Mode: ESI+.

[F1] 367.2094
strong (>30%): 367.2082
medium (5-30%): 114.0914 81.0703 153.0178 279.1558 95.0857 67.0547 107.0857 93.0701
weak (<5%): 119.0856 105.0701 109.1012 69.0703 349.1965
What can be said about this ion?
By mass alone: 119.0856 C9H11+, 114.0914 C6H12NO+, 109.1012 C8H13+, 107.0857 C8H11+, 105.0701 C8H9+, 95.0857 C7H11+, 93.0701 C7H9+, 81.0703 C6H9+, 69.0703 C5H9+, 67.0547 C5H7+. tR 2.8 min.

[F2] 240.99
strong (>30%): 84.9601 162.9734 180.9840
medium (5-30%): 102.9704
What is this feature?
Reads as inorganic or metal-containing ion. tR 3.0 min.

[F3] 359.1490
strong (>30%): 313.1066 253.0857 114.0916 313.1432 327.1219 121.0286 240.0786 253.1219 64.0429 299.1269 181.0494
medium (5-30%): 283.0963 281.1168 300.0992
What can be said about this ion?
By mass alone: 114.0916 C6H12NO+. tR 2.8 min.

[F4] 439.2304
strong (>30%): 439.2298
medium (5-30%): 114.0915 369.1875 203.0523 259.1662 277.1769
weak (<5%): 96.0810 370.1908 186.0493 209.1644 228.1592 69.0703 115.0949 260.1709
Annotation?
By mass alone: 114.0915 C6H12NO+, 96.0810 C6H10N+, 69.0703 C5H9+. tR 2.8 min.

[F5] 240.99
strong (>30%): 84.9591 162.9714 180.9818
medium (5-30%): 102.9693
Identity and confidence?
Reads as inorganic or metal-containing ion. tR 2.9 min.

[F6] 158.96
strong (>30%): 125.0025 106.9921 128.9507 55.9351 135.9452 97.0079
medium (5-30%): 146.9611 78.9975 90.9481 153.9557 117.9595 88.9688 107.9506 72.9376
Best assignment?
Reads as inorganic or metal-containing ion. tR 2.8 min.

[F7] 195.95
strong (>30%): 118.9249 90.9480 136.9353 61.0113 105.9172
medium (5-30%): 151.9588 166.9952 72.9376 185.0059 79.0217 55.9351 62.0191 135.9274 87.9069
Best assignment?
Reads as inorganic or metal-containing ion. tR 3.1 min.

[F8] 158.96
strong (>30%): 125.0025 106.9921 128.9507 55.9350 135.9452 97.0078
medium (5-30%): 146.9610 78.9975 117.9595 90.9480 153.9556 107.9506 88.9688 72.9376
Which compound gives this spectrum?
Reads as inorganic or metal-containing ion. tR 3.0 min.

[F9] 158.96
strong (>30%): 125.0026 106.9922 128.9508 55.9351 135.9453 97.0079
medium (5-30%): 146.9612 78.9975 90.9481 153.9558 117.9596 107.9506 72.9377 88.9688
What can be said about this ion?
Reads as inorganic or metal-containing ion. tR 3.0 min.

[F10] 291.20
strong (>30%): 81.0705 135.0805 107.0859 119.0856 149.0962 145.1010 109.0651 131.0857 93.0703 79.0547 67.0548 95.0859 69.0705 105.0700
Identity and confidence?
By mass alone: 81.0705 C6H9+, 79.0547 C6H7+, 69.0705 C5H9+, 67.0548 C5H7+. tR 2.9 min.

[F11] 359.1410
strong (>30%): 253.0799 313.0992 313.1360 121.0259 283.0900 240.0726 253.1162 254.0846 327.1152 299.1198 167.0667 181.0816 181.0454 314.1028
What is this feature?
No confident match or formula. tR 2.9 min.

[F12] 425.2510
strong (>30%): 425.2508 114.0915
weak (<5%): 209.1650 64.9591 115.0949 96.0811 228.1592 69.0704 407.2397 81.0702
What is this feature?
By mass alone: 114.0915 C6H12NO+, 96.0811 C6H10N+, 69.0704 C5H9+. tR 3.0 min.

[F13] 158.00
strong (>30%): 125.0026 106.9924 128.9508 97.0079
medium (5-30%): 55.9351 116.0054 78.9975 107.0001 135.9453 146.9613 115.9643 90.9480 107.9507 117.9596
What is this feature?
Reads as inorganic or metal-containing ion. tR 3.1 min.

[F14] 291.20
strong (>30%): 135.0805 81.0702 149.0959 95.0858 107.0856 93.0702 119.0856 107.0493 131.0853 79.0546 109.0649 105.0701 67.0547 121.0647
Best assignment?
By mass alone: 81.0702 C6H9+, 79.0546 C6H7+, 67.0547 C5H7+. tR 3.0 min.

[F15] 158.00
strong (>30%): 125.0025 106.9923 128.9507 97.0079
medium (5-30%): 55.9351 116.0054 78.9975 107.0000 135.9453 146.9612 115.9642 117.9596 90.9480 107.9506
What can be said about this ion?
Reads as inorganic or metal-containing ion. tR 3.0 min.

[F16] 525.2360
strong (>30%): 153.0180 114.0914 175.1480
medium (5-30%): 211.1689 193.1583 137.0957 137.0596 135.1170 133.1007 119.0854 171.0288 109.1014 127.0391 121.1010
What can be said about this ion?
By mass alone: 127.0391 C6H7O3+, 119.0854 C9H11+, 114.0914 C6H12NO+, 109.1014 C8H13+. tR 2.8 min.

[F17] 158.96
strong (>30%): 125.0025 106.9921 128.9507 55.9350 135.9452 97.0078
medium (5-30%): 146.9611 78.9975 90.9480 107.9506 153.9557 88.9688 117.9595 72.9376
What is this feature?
Reads as inorganic or metal-containing ion. tR 2.8 min.

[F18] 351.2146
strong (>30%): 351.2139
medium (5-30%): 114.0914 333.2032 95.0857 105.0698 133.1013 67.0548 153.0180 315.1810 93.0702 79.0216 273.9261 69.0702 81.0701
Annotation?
By mass alone: 114.0914 C6H12NO+, 105.0698 C8H9+, 95.0857 C7H11+, 93.0702 C7H9+, 81.0701 C6H9+, 69.0702 C5H9+, 67.0548 C5H7+. tR 3.0 min.

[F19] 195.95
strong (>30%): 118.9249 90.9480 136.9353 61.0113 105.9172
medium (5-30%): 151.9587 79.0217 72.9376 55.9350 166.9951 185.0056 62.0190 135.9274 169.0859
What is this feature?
Reads as inorganic or metal-containing ion. tR 2.9 min.

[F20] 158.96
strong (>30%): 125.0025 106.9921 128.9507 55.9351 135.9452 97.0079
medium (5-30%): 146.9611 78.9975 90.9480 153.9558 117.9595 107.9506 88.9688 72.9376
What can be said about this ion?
Reads as inorganic or metal-containing ion. tR 2.9 min.

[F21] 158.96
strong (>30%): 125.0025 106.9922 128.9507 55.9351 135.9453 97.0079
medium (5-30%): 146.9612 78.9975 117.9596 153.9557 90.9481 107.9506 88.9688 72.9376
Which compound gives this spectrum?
Reads as inorganic or metal-containing ion. tR 3.1 min.

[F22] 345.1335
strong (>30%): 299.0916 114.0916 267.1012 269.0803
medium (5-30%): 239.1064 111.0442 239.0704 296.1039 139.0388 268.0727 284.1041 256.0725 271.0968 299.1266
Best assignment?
By mass alone: 114.0916 C6H12NO+, 111.0442 C6H7O2+. tR 2.9 min.

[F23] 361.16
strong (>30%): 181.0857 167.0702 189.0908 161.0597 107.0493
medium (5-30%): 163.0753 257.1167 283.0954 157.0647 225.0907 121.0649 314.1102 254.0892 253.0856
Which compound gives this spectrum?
Reads as calcium adduct ion (CaC15H31NO4S+). tR 2.8 min.

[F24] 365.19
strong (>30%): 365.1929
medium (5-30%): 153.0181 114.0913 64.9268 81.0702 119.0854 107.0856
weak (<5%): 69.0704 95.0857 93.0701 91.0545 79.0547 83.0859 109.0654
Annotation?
By mass alone: 119.0854 C9H11+, 114.0913 C6H12NO+, 109.0654 C7H9O+, 107.0856 C8H11+, 95.0857 C7H11+, 93.0701 C7H9+, 91.0545 C7H7+, 83.0859 C6H11+, 81.0702 C6H9+, 79.0547 C6H7+, 69.0704 C5H9+. tR 3.1 min.

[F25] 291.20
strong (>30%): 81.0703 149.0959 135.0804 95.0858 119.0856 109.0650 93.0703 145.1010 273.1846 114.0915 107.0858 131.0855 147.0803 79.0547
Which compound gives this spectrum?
By mass alone: 81.0703 C6H9+, 79.0547 C6H7+. tR 2.8 min.

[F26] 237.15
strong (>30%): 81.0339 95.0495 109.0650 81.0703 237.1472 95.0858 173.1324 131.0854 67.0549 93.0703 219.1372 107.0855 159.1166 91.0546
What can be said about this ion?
By mass alone: 173.1324 C13H17+, 159.1166 C12H15+, 131.0854 C10H11+, 109.0650 C7H9O+, 107.0855 C8H11+, 95.0858 C7H11+, 95.0495 C6H7O+, 93.0703 C7H9+, 91.0546 C7H7+, 81.0703 C6H9+, 81.0339 C5H5O+, 67.0549 C5H7+. tR 3.1 min.

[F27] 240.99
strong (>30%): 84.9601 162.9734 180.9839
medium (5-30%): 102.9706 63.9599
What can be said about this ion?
Reads as inorganic or metal-containing ion. tR 3.1 min.

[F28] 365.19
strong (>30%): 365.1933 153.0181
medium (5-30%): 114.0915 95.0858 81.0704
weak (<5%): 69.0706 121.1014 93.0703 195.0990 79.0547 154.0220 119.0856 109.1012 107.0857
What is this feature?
By mass alone: 119.0856 C9H11+, 114.0915 C6H12NO+, 109.1012 C8H13+, 107.0857 C8H11+, 95.0858 C7H11+, 93.0703 C7H9+, 81.0704 C6H9+, 79.0547 C6H7+, 69.0706 C5H9+. tR 2.9 min.

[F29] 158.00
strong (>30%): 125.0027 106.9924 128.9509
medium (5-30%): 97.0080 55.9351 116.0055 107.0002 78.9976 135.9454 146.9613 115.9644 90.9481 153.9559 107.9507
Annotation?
Reads as inorganic or metal-containing ion. tR 2.9 min.

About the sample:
Species: Euphorbiaceae
MS platform: Q-Exactive Plus
Preparation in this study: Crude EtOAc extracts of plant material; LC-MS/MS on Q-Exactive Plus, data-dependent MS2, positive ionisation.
Material: plant crude extract
Setting: New Caledonia
Extract: ethyl acetate
Method: Q-Exactive Plus, ddMS2, positive mode
Data set: New Caledonian Euphorbiaceae part2
Accession: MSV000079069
